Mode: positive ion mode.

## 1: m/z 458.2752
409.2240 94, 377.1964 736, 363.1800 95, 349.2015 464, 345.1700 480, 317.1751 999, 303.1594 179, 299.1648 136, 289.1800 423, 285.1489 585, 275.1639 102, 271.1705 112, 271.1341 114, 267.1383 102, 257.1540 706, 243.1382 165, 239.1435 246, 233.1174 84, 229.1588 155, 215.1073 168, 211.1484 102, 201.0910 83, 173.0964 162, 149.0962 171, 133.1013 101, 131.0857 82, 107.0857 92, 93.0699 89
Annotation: C23H40NO8+; most likely C23H36O8 as [M+NH4]+. No structure assigned. Much of the strong signal is not assigned to this ion. RT 626 s.

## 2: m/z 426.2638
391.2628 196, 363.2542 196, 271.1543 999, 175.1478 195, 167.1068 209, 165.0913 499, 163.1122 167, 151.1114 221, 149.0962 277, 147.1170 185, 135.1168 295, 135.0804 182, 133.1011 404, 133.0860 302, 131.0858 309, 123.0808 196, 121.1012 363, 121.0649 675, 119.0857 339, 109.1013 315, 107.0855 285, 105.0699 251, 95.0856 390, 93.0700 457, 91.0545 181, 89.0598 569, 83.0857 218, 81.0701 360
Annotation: Best ion formula, uncertain: C26H36NO4+. Estimated probability 0.57. RT 630 s.
Peak formulas, by exact mass: 81.0701 C6H9+; 83.0857 C6H11+; 91.0545 C7H7+; 93.0700 C7H9+; 95.0856 C7H11+; 105.0699 C8H9+; 107.0855 C8H11+; 109.1013 C8H13+; 119.0857 C9H11+; 121.0649 C8H9O+; 121.1012 C9H13+; 123.0808 C8H11O+; 131.0858 C10H11+; 133.1011 C10H13+; 135.0804 C9H11O+; 135.1168 C10H15+; 147.1170 C11H15+; 149.0962 C10H13O+; 151.1114 C10H15O+; 163.1122 C11H15O+; 165.0913 C10H13O2+; 167.1068 C10H15O2+; 175.1478 C13H19+

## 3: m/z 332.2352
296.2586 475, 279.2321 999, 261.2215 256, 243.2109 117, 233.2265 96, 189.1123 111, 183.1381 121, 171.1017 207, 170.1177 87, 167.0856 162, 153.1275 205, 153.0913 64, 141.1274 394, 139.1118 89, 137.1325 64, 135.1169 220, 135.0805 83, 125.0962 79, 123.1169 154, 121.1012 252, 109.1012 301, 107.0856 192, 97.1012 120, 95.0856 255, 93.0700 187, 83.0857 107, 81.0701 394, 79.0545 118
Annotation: Mass differences fit HCl to 296.2586. Small ions: 170.1177 C9H16NO2+, 153.1275 C10H17O+, 153.0913 C9H13O2+, 141.1274 C9H17O+, 139.1118 C9H15O+, 137.1325 C10H17+, 135.1169 C10H15+, 135.0805 C9H11O+, 125.0962 C8H13O+, 123.1169 C9H15+, 121.1012 C9H13+, 109.1012 C8H13+, 107.0856 C8H11+, 97.1012 C7H13+, 95.0856 C7H11+, 93.0700 C7H9+, 83.0857 C6H11+, 81.0701 C6H9+, 79.0545 C6H7+. Formula: undetermined. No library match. RT 633 s.

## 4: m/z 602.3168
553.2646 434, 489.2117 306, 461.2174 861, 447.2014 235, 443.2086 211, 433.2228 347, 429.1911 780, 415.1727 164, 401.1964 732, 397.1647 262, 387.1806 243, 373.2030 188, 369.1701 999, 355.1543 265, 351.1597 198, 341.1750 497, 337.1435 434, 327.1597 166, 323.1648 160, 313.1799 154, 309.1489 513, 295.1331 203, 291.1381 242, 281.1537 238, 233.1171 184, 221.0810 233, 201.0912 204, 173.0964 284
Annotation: Formula: undetermined. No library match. RT 620 s.

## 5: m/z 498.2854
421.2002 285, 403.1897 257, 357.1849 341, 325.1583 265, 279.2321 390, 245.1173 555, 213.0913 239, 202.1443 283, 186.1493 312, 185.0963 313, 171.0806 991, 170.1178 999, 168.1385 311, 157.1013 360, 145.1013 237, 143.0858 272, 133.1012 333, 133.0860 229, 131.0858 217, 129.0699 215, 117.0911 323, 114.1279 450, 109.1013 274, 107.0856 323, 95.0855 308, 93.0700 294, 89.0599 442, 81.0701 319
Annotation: Best ion formula, uncertain: C29H40NO6+. Estimated probability 0.83. RT 623 s.
Peak formulas, by exact mass: 81.0701 C6H9+; 93.0700 C7H9+; 95.0855 C7H11+; 107.0856 C8H11+; 109.1013 C8H13+; 117.0911 C6H13O2+; 129.0699 C10H9+; 131.0858 C10H11+; 133.1012 C10H13+; 143.0858 C11H11+; 145.1013 C11H13+; 157.1013 C12H13+; 168.1385 C10H18NO+; 170.1178 C9H16NO2+; 171.0806 C12H11O+; 185.0963 C13H13O+; 186.1493 C10H20NO2+; 202.1443 C10H20NO3+; 213.0913 C14H13O2+; 245.1173 C15H17O3+; 279.2321 C18H31O2+; 403.1897 C26H27O4+ loss of C3H13NO2; 421.2002 C26H29O5+ loss of C3H11NO

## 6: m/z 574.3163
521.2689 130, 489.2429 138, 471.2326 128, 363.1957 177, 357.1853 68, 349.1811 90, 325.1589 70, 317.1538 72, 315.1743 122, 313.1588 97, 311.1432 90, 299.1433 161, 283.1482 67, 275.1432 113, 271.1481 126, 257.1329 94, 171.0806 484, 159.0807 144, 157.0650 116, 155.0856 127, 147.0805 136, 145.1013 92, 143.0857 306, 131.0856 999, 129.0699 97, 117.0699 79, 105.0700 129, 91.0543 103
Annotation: Best ion formula, uncertain: C35H44NO6+. Estimated probability 0.56. RT 625 s.
Peak formulas, by exact mass: 91.0543 C7H7+; 105.0700 C8H9+; 117.0699 C9H9+; 129.0699 C10H9+; 131.0856 C10H11+; 143.0857 C11H11+; 145.1013 C11H13+; 147.0805 C10H11O+; 155.0856 C12H11+; 157.0650 C11H9O+; 159.0807 C11H11O+; 171.0806 C12H11O+; 257.1329 C20H17+; 271.1481 C21H19+; 275.1432 C20H19O+; 283.1482 C22H19+; 299.1433 C22H19O+; 311.1432 C23H19O+; 313.1588 C23H21O+; 315.1743 C23H23O+; 317.1538 C22H21O2+; 325.1589 C24H21O+; 349.1811 C23H25O3+; 357.1853 C25H25O2+; 363.1957 C24H27O3+; 471.2326 C34H31O2+ loss of CH13NO4; 489.2429 C34H33O3+ loss of CH11NO3; 521.2689 C35H37O4+ loss of 2 H2O + NH3

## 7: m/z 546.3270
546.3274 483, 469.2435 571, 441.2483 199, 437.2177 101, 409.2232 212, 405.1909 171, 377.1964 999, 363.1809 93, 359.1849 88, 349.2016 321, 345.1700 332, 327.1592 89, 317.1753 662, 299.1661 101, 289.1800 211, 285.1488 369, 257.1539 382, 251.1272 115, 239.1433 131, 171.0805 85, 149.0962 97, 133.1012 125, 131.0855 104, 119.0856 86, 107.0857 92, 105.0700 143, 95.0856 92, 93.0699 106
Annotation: Best ion formula, uncertain: C27H48NO10+. RT 618 s.

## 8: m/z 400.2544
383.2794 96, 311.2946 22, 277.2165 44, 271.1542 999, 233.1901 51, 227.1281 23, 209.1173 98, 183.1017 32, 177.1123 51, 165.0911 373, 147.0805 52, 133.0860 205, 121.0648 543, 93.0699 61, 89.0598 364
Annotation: Best ion formula, uncertain: C18H40O7P+. What was isolated is the M+1 isotope of that ion. Estimated probability 0.85. RT 632 s.

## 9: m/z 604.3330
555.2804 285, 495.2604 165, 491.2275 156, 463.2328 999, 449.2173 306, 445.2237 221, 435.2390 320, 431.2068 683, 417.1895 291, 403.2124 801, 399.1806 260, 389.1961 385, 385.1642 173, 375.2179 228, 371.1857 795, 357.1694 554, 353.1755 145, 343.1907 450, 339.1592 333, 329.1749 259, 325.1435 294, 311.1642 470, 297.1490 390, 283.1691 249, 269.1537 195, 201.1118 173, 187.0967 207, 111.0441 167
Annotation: Small ions: 111.0441 C6H7O2+. Formula: undetermined. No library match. RT 621 s.

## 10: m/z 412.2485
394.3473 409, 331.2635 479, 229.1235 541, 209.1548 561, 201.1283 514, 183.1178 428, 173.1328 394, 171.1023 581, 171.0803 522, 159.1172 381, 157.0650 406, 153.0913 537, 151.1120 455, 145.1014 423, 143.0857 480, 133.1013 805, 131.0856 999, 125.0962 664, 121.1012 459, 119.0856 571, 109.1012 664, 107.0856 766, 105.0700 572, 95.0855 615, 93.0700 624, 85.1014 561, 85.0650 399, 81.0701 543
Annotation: Best ion formula, uncertain: C25H34NO4+. Estimated probability 0.59. RT 617 s.
Peak formulas, by exact mass: 81.0701 C6H9+; 85.0650 C5H9O+; 85.1014 C6H13+; 93.0700 C7H9+; 95.0855 C7H11+; 105.0700 C8H9+; 107.0856 C8H11+; 109.1012 C8H13+; 119.0856 C9H11+; 121.1012 C9H13+; 125.0962 C8H13O+; 131.0856 C10H11+; 133.1013 C10H13+; 143.0857 C11H11+; 145.1014 C11H13+; 151.1120 C10H15O+; 153.0913 C9H13O2+; 157.0650 C11H9O+; 159.1172 C12H15+; 171.0803 C12H11O+; 171.1023 C9H15O3+; 173.1328 C13H17+; 183.1178 C14H15+; 201.1283 C14H17O+; 229.1235 C15H17O2+ loss of C10H17NO2

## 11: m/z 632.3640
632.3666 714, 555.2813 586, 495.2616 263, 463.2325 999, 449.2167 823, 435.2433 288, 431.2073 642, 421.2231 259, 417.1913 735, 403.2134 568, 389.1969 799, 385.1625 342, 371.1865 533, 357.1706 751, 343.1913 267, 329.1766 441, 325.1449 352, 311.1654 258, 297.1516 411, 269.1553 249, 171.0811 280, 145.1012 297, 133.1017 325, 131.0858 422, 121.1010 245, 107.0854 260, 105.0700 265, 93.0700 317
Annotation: Composition C31H54NO12+; not identified further. A better scan would help confirm this. RT 621 s.

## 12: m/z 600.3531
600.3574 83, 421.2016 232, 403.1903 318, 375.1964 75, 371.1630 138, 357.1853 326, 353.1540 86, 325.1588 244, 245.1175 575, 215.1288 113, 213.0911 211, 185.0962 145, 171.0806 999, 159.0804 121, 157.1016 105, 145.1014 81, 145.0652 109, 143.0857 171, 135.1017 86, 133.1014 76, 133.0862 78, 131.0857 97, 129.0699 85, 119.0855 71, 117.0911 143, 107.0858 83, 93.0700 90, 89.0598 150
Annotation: Small ions: 157.1016 C12H13+, 145.1014 C11H13+, 143.0857 C11H11+, 135.1017 C6H15O3+, 133.1014 C10H13+, 133.0862 C6H13O3+, 131.0857 C10H11+, 129.0699 C10H9+, 119.0855 C9H11+, 117.0911 C6H13O2+, 107.0858 C8H11+, 93.0700 C7H9+, 89.0598 C4H9O2+. Formula: undetermined. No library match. RT 629 s.

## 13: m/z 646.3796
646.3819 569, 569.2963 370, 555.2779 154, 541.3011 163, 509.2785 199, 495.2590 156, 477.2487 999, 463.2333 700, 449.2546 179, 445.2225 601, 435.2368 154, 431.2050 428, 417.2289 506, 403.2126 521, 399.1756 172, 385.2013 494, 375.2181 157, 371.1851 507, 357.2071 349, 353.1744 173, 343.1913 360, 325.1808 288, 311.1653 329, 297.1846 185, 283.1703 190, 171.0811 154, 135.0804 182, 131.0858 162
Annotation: Best ion formula, uncertain: C32H56NO12+. A better scan would help confirm this. Much of the strong signal is not assigned to this ion. RT 631 s.

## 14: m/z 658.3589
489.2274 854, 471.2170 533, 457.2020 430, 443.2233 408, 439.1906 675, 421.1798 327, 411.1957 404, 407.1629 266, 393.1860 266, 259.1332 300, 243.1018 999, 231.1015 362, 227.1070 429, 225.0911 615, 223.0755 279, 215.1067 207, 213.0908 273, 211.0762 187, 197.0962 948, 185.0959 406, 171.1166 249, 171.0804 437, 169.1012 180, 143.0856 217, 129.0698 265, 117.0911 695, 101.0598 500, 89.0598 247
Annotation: Small ions: 171.1166 C13H15+, 169.1012 C13H13+, 143.0856 C11H11+, 129.0698 C10H9+, 117.0911 C6H13O2+, 101.0598 C5H9O2+, 89.0598 C4H9O2+. Often a marker: 89.0598 (polyethylene glycol unit); isomers are possible. Formula: undetermined. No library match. RT 615 s.

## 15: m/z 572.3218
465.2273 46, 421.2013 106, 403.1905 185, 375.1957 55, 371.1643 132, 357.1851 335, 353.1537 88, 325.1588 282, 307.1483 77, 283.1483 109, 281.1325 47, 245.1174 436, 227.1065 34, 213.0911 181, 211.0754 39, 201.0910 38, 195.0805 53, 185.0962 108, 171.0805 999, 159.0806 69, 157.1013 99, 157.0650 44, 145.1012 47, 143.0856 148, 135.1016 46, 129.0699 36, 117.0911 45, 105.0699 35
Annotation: C32H46NO8+; most likely C32H42O8 as [M+NH4]+. No structure assigned. Estimated probability 0.82. RT 629 s.
Peak formulas, by exact mass: 117.0911 C6H13O2+; 135.1016 C6H15O3+; 143.0856 C11H11+; 145.1012 C11H13+; 157.0650 C11H9O+; 157.1013 C12H13+; 159.0806 C11H11O+; 171.0805 C12H11O+; 185.0962 C13H13O+; 195.0805 C14H11O+; 213.0911 C14H13O2+; 245.1174 C15H17O3+; 281.1325 C22H17+; 283.1483 C22H19+; 307.1483 C24H19+

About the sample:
Source given for the study: environmental samples
Acquired on: Q Exactive
Study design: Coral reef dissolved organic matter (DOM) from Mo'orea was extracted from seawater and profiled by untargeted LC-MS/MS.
Method: Q Exactive LC-MS/MS, PPL extract
Setting: coral reef, Mo'orea
Material: seawater DOM (PPL extract)
Project: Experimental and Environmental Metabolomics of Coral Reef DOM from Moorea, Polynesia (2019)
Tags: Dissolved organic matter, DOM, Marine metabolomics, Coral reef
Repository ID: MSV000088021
